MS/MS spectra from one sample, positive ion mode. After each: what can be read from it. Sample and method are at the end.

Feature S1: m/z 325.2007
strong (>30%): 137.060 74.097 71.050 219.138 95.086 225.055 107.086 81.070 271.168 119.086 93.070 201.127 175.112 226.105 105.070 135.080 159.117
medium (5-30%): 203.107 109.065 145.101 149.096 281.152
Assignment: C18H29O5+; most likely C18H28O5 as [M+H]+. No structure assigned. RT 4.7 min.
Peaks:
- 219.138 C14H19O2+
- 175.112 C12H15O+
- 137.060 C8H9O2+
- 119.086 C9H11+
- 109.065 C7H9O+
- 107.086 C8H11+
- 105.070 C8H9+
- 95.086 C7H11+
- 93.070 C7H9+
- 81.070 C6H9+
- 71.050 C4H7O+

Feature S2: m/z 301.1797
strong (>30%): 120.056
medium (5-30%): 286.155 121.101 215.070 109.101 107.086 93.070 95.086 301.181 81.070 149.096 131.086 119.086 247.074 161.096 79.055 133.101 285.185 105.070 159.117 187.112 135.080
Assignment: Ion formula C19H25O3+; adduct and structure open. RT 4.5 min.

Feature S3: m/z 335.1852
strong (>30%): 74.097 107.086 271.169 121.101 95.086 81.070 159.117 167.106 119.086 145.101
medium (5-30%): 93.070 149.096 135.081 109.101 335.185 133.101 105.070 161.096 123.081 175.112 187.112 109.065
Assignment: Ion formula C19H27O5+; adduct and structure open. RT 4.5 min.
Peaks:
- 335.185 precursor
- 271.169 C18H23O2+
- 187.112 C13H15O+
- 175.112 C12H15O+
- 167.106 C10H15O2+
- 161.096 C11H13O+
- 119.086 C9H11+
- 109.101 C8H13+
- 109.065 C7H9O+
- 107.086 C8H11+
- 105.070 C8H9+
- 95.086 C7H11+
- 93.070 C7H9+
- 81.070 C6H9+

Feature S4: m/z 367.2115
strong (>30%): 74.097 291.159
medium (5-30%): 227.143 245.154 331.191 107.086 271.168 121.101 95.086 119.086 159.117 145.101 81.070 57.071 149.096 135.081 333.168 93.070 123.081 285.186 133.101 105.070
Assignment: C20H31O6+; most likely C20H30O6 as [M+H]+. No structure assigned. RT 4.5 min.
Peaks:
- 331.191 C20H27O4+
- 291.159 C17H23O4+
- 285.186 C19H25O2+
- 245.154 C16H21O2+
- 119.086 C9H11+
- 107.086 C8H11+
- 105.070 C8H9+
- 95.086 C7H11+
- 93.070 C7H9+
- 81.070 C6H9+
- 57.071 C4H9+

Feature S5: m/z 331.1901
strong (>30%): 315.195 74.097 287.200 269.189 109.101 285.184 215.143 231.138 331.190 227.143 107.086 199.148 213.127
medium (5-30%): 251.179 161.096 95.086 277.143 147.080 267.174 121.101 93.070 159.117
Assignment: Ion formula C20H27O4+; adduct and structure open. RT 4.6 min.
Peaks:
- 331.190 precursor
- 277.143 C16H21O4+
- 251.179 C19H23+
- 231.138 C15H19O2+
- 227.143 C16H19O+
- 215.143 C15H19O+
- 213.127 C15H17O+
- 199.148 C15H19+
- 161.096 C11H13O+
- 109.101 C8H13+
- 107.086 C8H11+
- 95.086 C7H11+
- 93.070 C7H9+

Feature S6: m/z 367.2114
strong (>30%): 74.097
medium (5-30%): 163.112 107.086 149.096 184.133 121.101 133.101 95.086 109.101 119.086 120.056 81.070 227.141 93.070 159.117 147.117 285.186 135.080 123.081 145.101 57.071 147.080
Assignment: Best ion formula, uncertain: C20H31O6+. RT 4.7 min.
Peaks:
- 285.186 C19H25O2+
- 163.112 C11H15O+
- 147.117 C11H15+
- 119.086 C9H11+
- 109.101 C8H13+
- 107.086 C8H11+
- 95.086 C7H11+
- 93.070 C7H9+
- 81.070 C6H9+
- 57.071 C4H9+

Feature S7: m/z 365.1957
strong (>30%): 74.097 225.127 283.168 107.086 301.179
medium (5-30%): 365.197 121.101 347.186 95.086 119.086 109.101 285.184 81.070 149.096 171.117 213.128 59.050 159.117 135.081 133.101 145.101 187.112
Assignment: C20H29O6+; most likely C20H28O6 as [M+H]+. No structure assigned. RT 4.5 min.
Peaks:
- 365.197 precursor
- 347.186 C20H27O5+
- 213.128 C15H17O+
- 187.112 C13H15O+
- 171.117 C13H15+
- 119.086 C9H11+
- 109.101 C8H13+
- 107.086 C8H11+
- 95.086 C7H11+
- 81.070 C6H9+
- 59.050 C3H7O+

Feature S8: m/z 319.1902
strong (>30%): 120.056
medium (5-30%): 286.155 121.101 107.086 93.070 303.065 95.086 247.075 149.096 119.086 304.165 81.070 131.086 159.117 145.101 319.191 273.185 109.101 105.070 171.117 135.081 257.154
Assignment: C19H27O4+; most likely C19H26O4 as [M+H]+. No structure assigned. RT 4.6 min.

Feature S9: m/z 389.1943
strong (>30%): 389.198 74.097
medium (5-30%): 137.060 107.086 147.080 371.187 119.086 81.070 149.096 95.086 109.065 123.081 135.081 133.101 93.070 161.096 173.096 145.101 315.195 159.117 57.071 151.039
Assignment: Losses from the precursor: C2H2O3 to 315.195. Fragments with one fitting formula: 119.086 C9H11+, 109.065 C7H9O+, 107.086 C8H11+, 95.086 C7H11+, 93.070 C7H9+, 81.070 C6H9+, 74.097 C4H12N+. RT 4.5 min.

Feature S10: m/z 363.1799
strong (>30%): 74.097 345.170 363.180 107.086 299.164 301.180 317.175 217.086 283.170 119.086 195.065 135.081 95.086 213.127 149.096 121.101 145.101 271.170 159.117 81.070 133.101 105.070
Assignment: Ion formula C20H27O6+; adduct and structure open. RT 4.6 min.
Peaks:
- 363.180 precursor
- 345.170 C20H25O5+
- 317.175 C19H25O4+
- 301.180 C19H25O3+
- 283.170 C19H23O2+
- 271.170 C18H23O2+
- 217.086 C13H13O3+
- 213.127 C15H17O+
- 195.065 C10H11O4+
- 119.086 C9H11+
- 107.086 C8H11+
- 105.070 C8H9+
- 95.086 C7H11+
- 81.070 C6H9+

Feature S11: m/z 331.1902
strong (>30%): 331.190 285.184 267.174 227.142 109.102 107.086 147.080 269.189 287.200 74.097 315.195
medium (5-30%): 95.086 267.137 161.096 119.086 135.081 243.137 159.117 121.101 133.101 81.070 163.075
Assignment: Ion formula C20H27O4+; adduct and structure open. RT 4.5 min.
Peaks:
- 331.190 precursor
- 163.075 C10H11O2+
- 161.096 C11H13O+
- 119.086 C9H11+
- 109.102 C8H13+
- 107.086 C8H11+
- 95.086 C7H11+
- 81.070 C6H9+

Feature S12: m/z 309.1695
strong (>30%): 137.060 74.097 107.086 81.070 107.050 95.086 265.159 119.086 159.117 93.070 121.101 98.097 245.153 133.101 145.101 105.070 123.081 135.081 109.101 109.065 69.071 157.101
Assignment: C17H25O5+; most likely C17H24O5 as [M+H]+. No structure assigned. RT 4.5 min.
Peaks:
- 245.153 C16H21O2+
- 157.101 C12H13+
- 137.060 C8H9O2+
- 119.086 C9H11+
- 109.101 C8H13+
- 109.065 C7H9O+
- 107.086 C8H11+
- 107.050 C7H7O+
- 105.070 C8H9+
- 95.086 C7H11+
- 93.070 C7H9+
- 81.070 C6H9+
- 69.071 C5H9+

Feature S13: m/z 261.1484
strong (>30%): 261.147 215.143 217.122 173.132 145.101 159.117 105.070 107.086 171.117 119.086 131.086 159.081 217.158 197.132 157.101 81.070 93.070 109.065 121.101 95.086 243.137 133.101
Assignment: Losses from the precursor: CH2O2 to 215.143, CH2O2 + H2O to 197.132. Fragments with one fitting formula: 173.132 C13H17+, 171.117 C13H15+, 157.101 C12H13+, 119.086 C9H11+, 109.065 C7H9O+, 107.086 C8H11+, 105.070 C8H9+, 95.086 C7H11+, 93.070 C7H9+, 81.070 C6H9+. RT 4.5 min.

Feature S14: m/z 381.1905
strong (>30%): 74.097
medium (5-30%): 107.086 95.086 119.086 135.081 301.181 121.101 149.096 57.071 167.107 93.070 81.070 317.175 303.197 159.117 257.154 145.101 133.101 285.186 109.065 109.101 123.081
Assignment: C20H29O7+; most likely C20H28O7 as [M+H]+. No structure assigned. RT 4.6 min.
Peaks:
- 317.175 C19H25O4+
- 303.197 C19H27O3+
- 301.181 C19H25O3+
- 285.186 C19H25O2+
- 257.154 C17H21O2+
- 167.107 C10H15O2+
- 119.086 C9H11+
- 109.101 C8H13+
- 109.065 C7H9O+
- 107.086 C8H11+
- 95.086 C7H11+
- 93.070 C7H9+
- 81.070 C6H9+
- 57.071 C4H9+

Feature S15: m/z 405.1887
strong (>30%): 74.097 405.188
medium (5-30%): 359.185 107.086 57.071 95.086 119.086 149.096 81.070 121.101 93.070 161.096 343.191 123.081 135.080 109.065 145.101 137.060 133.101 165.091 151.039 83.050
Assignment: Best ion formula, uncertain: C20H30NaO7+. Much of the strong signal is not assigned to this ion. RT 4.7 min.

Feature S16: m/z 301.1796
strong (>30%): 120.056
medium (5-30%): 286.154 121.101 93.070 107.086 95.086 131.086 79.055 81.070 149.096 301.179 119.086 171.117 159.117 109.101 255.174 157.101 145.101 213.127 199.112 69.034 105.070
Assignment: Ion formula C19H25O3+; adduct and structure open. RT 4.7 min.

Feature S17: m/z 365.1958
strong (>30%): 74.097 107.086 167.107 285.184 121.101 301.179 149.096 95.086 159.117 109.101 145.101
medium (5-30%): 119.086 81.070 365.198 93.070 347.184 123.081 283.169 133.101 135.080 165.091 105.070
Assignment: C20H29O6+; most likely C20H28O6 as [M+H]+. No structure assigned. RT 4.7 min.
Peaks:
- 365.198 precursor
- 167.107 C10H15O2+
- 165.091 C10H13O2+
- 119.086 C9H11+
- 109.101 C8H13+
- 107.086 C8H11+
- 105.070 C8H9+
- 95.086 C7H11+
- 93.070 C7H9+
- 81.070 C6H9+

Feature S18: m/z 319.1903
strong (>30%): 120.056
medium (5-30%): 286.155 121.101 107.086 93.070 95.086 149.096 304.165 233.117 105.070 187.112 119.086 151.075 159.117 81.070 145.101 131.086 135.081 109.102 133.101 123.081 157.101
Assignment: C19H27O4+; most likely C19H26O4 as [M+H]+. No structure assigned. RT 4.5 min.

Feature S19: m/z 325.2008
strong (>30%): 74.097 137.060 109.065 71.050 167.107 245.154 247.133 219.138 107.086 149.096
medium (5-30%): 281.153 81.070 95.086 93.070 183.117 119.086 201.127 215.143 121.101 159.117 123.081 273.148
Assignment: C18H29O5+; most likely C18H28O5 as [M+H]+. No structure assigned. RT 4.6 min.
Peaks:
- 273.148 C17H21O3+
- 247.133 C15H19O3+
- 245.154 C16H21O2+
- 219.138 C14H19O2+
- 215.143 C15H19O+
- 167.107 C10H15O2+
- 137.060 C8H9O2+
- 119.086 C9H11+
- 109.065 C7H9O+
- 107.086 C8H11+
- 95.086 C7H11+
- 93.070 C7H9+
- 81.070 C6H9+
- 71.050 C4H7O+

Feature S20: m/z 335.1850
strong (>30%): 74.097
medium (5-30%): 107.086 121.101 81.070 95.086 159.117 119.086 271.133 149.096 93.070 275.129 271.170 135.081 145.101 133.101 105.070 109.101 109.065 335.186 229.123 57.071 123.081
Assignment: Ion formula C19H27O5+; adduct and structure open. RT 4.6 min.
Peaks:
- 335.186 precursor
- 275.129 C16H19O4+
- 271.170 C18H23O2+
- 271.133 C17H19O3+
- 229.123 C15H17O2+
- 119.086 C9H11+
- 109.101 C8H13+
- 109.065 C7H9O+
- 107.086 C8H11+
- 105.070 C8H9+
- 95.086 C7H11+
- 93.070 C7H9+
- 81.070 C6H9+
- 57.071 C4H9+

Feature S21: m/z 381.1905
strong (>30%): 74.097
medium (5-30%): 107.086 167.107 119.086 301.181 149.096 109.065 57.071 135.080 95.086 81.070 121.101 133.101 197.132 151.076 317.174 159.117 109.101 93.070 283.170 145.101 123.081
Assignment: C20H29O7+; most likely C20H28O7 as [M+H]+. No structure assigned. RT 4.5 min.
Peaks:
- 317.174 C19H25O4+
- 301.181 C19H25O3+
- 283.170 C19H23O2+
- 197.132 C15H17+
- 167.107 C10H15O2+
- 151.076 C9H11O2+
- 119.086 C9H11+
- 109.101 C8H13+
- 109.065 C7H9O+
- 107.086 C8H11+
- 95.086 C7H11+
- 93.070 C7H9+
- 81.070 C6H9+
- 57.071 C4H9+

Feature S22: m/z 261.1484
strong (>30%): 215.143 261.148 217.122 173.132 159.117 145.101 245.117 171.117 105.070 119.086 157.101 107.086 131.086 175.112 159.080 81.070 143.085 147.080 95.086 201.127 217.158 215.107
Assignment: Losses from the precursor: CH2O2 to 215.143, C2H6O to 215.107, C2H4O2 to 201.127. Fragments with one fitting formula: 173.132 C13H17+, 171.117 C13H15+, 159.080 C11H11O+, 157.101 C12H13+, 143.085 C11H11+, 119.086 C9H11+, 107.086 C8H11+, 105.070 C8H9+, 95.086 C7H11+, 81.070 C6H9+. RT 4.5 min.

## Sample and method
Source given for the study: environmental samples
Mass spectrometer: Q Exactive HF
Preparation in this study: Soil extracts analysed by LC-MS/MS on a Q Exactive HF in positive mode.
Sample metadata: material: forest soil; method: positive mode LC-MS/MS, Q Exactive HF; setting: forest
Data set: Tuebingen Forest Soil Meta-Metabolome
Keywords: Soil, Meta-Metabolome
